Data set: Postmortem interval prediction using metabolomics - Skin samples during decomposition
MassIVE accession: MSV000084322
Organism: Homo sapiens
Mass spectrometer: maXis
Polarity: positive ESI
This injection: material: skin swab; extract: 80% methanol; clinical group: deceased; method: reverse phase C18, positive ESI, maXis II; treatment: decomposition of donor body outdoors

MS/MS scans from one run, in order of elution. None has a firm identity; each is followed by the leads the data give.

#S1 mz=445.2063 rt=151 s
111.0450;60 [C6H7O2+] 131.0873;60 [C10H11+] 159.1160;80 [C12H15+] 189.0834;60 193.0895;62 217.1076;70 [C10H17O5+] 241.1374;62 248.1391;73 265.1438;999 [C15H21O4+] 266.1448;185
Interpretation: Tentative composition C21H33O10+.
Candidates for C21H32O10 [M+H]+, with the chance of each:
  dihydrophaseic acid 4-O-glucoside, CC(C=CC1(O)C2(C)COC1(C)CC(OC1OC(CO)C(O)C(O)C1O)C2)=CC(=O)O (14%)
  none of these (86%)

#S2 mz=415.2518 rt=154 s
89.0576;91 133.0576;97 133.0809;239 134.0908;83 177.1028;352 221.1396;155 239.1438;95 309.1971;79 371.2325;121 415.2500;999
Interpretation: Ion formula C18H39O10+; adduct and structure open. This scan alone may not settle the call.

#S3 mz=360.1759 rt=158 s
105.0252;104 155.0684;104 161.0545;129 163.0388;127 [C9H7O3+] 163.0740;999 [C10H11O2+] 164.0413;120 164.0765;106 193.0760;146 207.0149;116 235.0673;98
Interpretation: [M+NH4]+ of C20H22O5; a weak lead is Di(propylene glycol) dibenzoate, CC(COCC(C)OC(=O)c1ccccc1)OC(=O)c1ccccc1 or something close to it. This scan alone may not settle the call.
Candidates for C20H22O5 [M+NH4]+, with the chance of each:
  Di(propylene glycol) dibenzoate, CC(COCC(C)OC(=O)c1ccccc1)OC(=O)c1ccccc1 (26%)
  2-(2-benzoyloxypropoxy)propyl benzoate, CC(COC(=O)c1ccccc1)OCC(C)OC(=O)c1ccccc1 (9%)
  2-(1-benzoyloxypropan-2-yloxy)propyl benzoate, CC(COC(=O)c1ccccc1)OC(C)COC(=O)c1ccccc1 (8%)
  3-(3-benzoyloxypropoxy)propyl benzoate, O=C(OCCCOCCCOC(=O)c1ccccc1)c1ccccc1 (6%)
  none of these (51%)

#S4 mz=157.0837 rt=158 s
83.0826;432 83.9832;34 84.0877;109 91.0537;160 [C7H7+ loss of CH6O3] 111.0380;134 111.0794;999 [C7H11O+ loss of CH2O2] 129.0866;120 139.0659;122 140.0221;89 140.0776;105
Interpretation: Likely formula C8H12O3 ([M+H]+, ion C8H13O3+). This scan alone may not settle the call.

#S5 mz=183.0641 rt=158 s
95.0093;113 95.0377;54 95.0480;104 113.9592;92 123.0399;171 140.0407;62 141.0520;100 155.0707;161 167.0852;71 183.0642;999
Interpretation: Ion formula C9H11O4+; adduct and structure open.

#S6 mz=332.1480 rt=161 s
149.0584;999 [C9H9O2+] 150.0627;166 167.0645;147 176.9825;91 216.0676;97 [C12H10NO3+] 249.1021;166 295.1938;103 321.0857;110 329.1116;105 330.2201;103
Interpretation: Tentative composition C18H22NO5+.

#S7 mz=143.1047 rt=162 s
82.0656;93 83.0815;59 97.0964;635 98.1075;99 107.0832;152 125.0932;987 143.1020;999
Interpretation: Precursor loses 2 H2O to 107.0832. By mass alone: 82.0656 C5H8N+. Formula: undetermined. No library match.

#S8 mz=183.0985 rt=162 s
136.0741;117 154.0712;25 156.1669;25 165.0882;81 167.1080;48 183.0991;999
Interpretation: Tentative composition C8H16NaO3+. This ion alone may not settle the call.

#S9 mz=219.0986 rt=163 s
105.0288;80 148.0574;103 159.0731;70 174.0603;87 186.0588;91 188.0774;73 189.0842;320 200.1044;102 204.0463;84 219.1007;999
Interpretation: Tentative composition C13H15O3+. This scan alone may not settle the call.

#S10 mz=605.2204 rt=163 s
145.0471;35 [C4H10NaO4+] 169.0758;30 249.1062;31 250.1114;63 337.0807;43 365.0948;36 365.1297;94 [C11H25O13+] 413.1003;25 602.2101;31 605.2173;999 [precursor]
Interpretation: [M+Na]+ of C28H38O13; a weak lead is Lyoniresinol 9'-glucoside, COc1cc(C2c3c(cc(OC)c(O)c3OC)CC(CO)C2COC2OC(CO)C(O)C(O)C2O)cc(OC)c1O or something close to it. This scan alone may not settle the call.
Candidates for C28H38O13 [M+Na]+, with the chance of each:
  Lyoniresinol 9'-glucoside, COc1cc(C2c3c(cc(OC)c(O)c3OC)CC(CO)C2COC2OC(CO)C(O)C(O)C2O)cc(OC)c1O (53%)
  none of these (47%)

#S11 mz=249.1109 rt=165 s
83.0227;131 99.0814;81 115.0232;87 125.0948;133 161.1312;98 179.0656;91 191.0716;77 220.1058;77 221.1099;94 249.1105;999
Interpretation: Tentative composition C14H17O4+. This scan alone may not settle the call.

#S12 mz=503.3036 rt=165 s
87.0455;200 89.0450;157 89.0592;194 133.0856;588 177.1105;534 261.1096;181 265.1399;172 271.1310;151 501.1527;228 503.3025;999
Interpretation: Likely undecaethylene glycol, OCCOCCOCCOCCOCCOCCOCCOCCOCCOCCOCCO (C22H46O12, [M+H]+).

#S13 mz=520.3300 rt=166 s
133.0751;136 177.1056;138 219.1054;363 221.1328;93 [C17H17+] 311.1552;105 327.1978;117 337.0921;139 503.3102;610 [C22H47O12+ loss of NH3] 504.3106;143 520.3331;999 [precursor]
Interpretation: Tentative composition C22H50NO12+. This scan alone may not settle the call.

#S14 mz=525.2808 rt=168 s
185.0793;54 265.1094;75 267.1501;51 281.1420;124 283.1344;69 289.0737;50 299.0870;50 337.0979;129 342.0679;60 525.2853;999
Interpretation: Tentative composition C22H46NaO12+. This ion alone may not settle the call.

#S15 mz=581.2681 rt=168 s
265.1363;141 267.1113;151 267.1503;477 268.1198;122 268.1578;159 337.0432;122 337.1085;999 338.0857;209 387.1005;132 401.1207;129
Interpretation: Tentative composition C31H42NaO9+. This scan alone may not settle the call. Some main peaks are unassigned, so the spectrum may be mixed.
